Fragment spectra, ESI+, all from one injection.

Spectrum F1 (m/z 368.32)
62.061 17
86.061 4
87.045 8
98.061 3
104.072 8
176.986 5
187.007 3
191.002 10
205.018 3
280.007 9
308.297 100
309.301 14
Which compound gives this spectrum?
By mass alone: 104.072 C4H10NO2+, 87.045 C4H7O2+, 62.061 C2H8NO+. RT = 7.6 min

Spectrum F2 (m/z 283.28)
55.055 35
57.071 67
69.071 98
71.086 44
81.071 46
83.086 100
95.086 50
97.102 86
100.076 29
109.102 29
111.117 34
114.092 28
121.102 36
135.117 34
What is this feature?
By mass alone: 83.086 C6H11+, 81.071 C6H9+, 71.086 C5H11+, 69.071 C5H9+, 57.071 C4H9+, 55.055 C4H7+. RT = 7.6 min

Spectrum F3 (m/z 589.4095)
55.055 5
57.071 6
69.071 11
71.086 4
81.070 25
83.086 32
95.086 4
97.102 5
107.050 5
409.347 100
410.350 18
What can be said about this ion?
By mass alone: 83.086 C6H11+, 81.070 C6H9+, 69.071 C5H9+, 57.071 C4H9+. RT = 7.6 min

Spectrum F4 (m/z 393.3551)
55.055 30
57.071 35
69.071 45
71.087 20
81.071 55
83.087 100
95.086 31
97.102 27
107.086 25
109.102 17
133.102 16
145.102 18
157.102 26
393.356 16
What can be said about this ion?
By mass alone: 157.102 C12H13+, 145.102 C11H13+, 133.102 C10H13+, 109.102 C8H13+, 107.086 C8H11+, 97.102 C7H13+, 95.086 C7H11+, 83.087 C6H11+, 81.071 C6H9+, 71.087 C5H11+, 69.071 C5H9+, 57.071 C4H9+. RT = 7.6 min

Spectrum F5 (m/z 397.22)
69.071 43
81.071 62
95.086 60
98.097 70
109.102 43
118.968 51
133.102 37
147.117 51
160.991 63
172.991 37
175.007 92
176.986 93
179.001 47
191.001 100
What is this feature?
By mass alone: 147.117 C11H15+, 133.102 C10H13+, 109.102 C8H13+, 98.097 C6H12N+, 95.086 C7H11+, 81.071 C6H9+, 69.071 C5H9+. RT = 7.8 min

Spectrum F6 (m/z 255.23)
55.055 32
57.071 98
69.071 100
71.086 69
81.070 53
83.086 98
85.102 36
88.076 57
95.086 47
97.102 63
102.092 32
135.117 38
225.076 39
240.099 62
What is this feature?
By mass alone: 55.055 C4H7+. RT = 7.4 min

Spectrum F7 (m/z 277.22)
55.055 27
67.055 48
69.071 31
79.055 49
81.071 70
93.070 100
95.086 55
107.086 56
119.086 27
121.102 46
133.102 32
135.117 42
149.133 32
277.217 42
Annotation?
By mass alone: 69.071 C5H9+, 67.055 C5H7+, 55.055 C4H7+. RT = 7.6 min

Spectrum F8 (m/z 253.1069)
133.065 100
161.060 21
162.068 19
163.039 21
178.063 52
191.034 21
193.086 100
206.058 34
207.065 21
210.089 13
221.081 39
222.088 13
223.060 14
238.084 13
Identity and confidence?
Unassigned. RT = 7.5 min

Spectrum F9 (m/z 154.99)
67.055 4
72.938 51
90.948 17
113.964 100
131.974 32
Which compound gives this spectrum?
Reads as inorganic or metal-containing ion. (p = 0.80). RT = 7.7 min

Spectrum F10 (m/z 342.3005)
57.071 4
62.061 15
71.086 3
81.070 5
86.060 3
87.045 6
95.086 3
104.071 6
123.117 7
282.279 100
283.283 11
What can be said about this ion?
By mass alone: 123.117 C9H15+, 104.071 C4H10NO2+, 87.045 C4H7O2+, 81.070 C6H9+, 62.061 C2H8NO+. RT = 7.4 min

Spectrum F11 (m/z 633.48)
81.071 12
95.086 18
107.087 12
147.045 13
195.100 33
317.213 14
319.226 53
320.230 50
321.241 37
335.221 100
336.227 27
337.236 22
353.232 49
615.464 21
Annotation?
By mass alone: 107.087 C8H11+, 95.086 C7H11+. RT = 7.6 min

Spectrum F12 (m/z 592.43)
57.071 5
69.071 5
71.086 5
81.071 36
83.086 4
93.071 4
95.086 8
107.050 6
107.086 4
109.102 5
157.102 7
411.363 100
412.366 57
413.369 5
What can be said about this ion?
Ion formula probably C35H59O7+. The selected precursor is its M+1 isotope peak. (p = 0.72). RT = 7.8 min

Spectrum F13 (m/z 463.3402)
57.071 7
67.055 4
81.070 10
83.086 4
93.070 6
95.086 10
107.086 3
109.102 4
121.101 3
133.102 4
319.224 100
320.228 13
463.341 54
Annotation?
By mass alone: 95.086 C7H11+, 93.070 C7H9+, 81.070 C6H9+, 57.071 C4H9+. RT = 7.8 min

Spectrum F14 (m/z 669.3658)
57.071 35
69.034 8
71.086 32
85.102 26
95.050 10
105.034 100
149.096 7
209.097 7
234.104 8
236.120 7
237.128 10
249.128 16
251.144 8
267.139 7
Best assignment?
By mass alone: 149.096 C10H13O+, 95.050 C6H7O+, 85.102 C6H13+, 71.086 C5H11+, 69.034 C4H5O+, 57.071 C4H9+. RT = 7.7 min

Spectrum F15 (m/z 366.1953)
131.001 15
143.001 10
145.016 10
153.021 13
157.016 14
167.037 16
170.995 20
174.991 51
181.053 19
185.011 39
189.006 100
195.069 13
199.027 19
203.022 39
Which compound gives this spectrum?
Reads as metal adduct ion. (p = 0.69). RT = 7.5 min

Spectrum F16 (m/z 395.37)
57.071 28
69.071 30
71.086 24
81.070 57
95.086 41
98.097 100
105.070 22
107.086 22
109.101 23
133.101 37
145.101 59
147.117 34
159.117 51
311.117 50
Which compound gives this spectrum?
By mass alone: 159.117 C12H15+, 147.117 C11H15+, 145.101 C11H13+, 133.101 C10H13+, 109.101 C8H13+, 107.086 C8H11+, 105.070 C8H9+, 98.097 C6H12N+, 95.086 C7H11+, 81.070 C6H9+, 71.086 C5H11+, 69.071 C5H9+, 57.071 C4H9+. RT = 7.6 min

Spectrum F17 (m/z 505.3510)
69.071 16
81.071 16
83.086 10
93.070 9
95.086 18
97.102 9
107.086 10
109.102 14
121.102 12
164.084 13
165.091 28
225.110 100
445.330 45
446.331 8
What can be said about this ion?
By mass alone: 121.102 C9H13+, 109.102 C8H13+, 107.086 C8H11+, 97.102 C7H13+, 95.086 C7H11+, 93.070 C7H9+, 83.086 C6H11+, 81.071 C6H9+, 69.071 C5H9+. RT = 7.8 min

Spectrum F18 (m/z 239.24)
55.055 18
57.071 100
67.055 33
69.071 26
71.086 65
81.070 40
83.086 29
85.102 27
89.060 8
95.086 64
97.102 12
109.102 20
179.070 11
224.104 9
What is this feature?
Unknown. RT = 7.4 min

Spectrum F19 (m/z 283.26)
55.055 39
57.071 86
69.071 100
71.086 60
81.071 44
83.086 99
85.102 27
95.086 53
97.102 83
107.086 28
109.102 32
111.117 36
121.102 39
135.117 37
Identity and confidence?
By mass alone: 83.086 C6H11+, 81.071 C6H9+, 71.086 C5H11+, 69.071 C5H9+, 57.071 C4H9+, 55.055 C4H7+. RT = 7.8 min

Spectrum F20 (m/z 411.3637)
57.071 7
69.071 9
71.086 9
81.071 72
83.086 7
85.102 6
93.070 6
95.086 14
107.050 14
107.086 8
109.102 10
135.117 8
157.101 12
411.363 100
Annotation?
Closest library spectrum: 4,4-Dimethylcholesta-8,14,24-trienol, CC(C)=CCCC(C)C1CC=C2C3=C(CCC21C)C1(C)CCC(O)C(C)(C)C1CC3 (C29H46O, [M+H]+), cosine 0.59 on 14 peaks; too weak to name it. By mass alone: 157.101 C12H13+, 135.117 C10H15+, 109.102 C8H13+, 107.086 C8H11+, 107.050 C7H7O+, 95.086 C7H11+, 93.070 C7H9+, 85.102 C6H13+, 83.086 C6H11+, 81.071 C6H9+, 71.086 C5H11+, 69.071 C5H9+, 57.071 C4H9+. RT = 7.8 min

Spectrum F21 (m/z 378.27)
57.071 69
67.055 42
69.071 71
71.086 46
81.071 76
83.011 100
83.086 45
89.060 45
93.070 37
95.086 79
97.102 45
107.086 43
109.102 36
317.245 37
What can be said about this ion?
By mass alone: 109.102 C8H13+, 107.086 C8H11+, 97.102 C7H13+, 95.086 C7H11+, 93.070 C7H9+, 89.060 C4H9O2+, 83.086 C6H11+, 81.071 C6H9+, 71.086 C5H11+, 69.071 C5H9+, 67.055 C5H7+, 57.071 C4H9+. Often a marker: 89.060 (polyethylene glycol unit); isomers are possible. RT = 7.7 min

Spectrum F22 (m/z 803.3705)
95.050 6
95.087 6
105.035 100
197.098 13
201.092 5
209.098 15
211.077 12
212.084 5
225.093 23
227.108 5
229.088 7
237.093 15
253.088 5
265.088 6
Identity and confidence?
By mass alone: 95.087 C7H11+, 95.050 C6H7O+. RT = 7.6 min

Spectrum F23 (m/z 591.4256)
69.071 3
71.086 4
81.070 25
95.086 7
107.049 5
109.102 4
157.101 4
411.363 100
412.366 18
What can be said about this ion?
By mass alone: 95.086 C7H11+, 81.070 C6H9+. RT = 7.8 min

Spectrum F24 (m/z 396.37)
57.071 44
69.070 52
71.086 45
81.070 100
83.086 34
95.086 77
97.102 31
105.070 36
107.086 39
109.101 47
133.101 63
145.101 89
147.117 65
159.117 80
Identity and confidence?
By mass alone: 159.117 C12H15+, 147.117 C11H15+, 145.101 C11H13+, 133.101 C10H13+, 109.101 C8H13+, 107.086 C8H11+, 105.070 C8H9+, 97.102 C7H13+, 95.086 C7H11+, 83.086 C6H11+, 81.070 C6H9+, 71.086 C5H11+, 69.070 C5H9+, 57.071 C4H9+. RT = 7.7 min

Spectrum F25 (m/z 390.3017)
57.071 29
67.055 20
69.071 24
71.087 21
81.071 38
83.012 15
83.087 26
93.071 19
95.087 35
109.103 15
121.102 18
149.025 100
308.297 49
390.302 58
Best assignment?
No confident match or formula. RT = 7.6 min

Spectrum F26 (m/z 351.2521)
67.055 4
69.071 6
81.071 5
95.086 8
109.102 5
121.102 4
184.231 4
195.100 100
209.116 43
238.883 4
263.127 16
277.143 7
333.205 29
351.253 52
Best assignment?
By mass alone: 95.086 C7H11+, 81.071 C6H9+, 69.071 C5H9+. RT = 7.8 min

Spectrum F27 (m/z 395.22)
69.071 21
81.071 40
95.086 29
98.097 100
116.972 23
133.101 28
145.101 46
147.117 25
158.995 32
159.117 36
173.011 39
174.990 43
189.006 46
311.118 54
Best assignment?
By mass alone: 159.117 C12H15+, 147.117 C11H15+, 145.101 C11H13+, 133.101 C10H13+, 98.097 C6H12N+, 95.086 C7H11+, 81.071 C6H9+, 69.071 C5H9+. RT = 7.7 min

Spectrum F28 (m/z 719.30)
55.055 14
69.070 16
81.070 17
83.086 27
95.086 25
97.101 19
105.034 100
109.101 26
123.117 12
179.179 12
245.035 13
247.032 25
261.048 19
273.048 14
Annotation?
By mass alone: 123.117 C9H15+, 109.101 C8H13+, 97.101 C7H13+, 95.086 C7H11+, 83.086 C6H11+, 81.070 C6H9+, 69.070 C5H9+, 55.055 C4H7+. RT = 7.5 min

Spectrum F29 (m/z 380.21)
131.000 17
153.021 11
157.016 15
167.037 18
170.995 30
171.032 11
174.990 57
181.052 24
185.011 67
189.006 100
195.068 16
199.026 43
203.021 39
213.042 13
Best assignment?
Reads as metal adduct ion. (p = 0.87). RT = 7.8 min

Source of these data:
Sample origin: Euphorbiaceae
MS platform: Q-Exactive Plus
Preparation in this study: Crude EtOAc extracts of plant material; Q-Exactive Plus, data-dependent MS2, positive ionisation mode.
Method: Q-Exactive Plus, ddMS2, positive mode
Material: plant crude extract
Extract: ethyl acetate
Setting: New Caledonia
Study: New Caledonian Euphorbiaceae part1
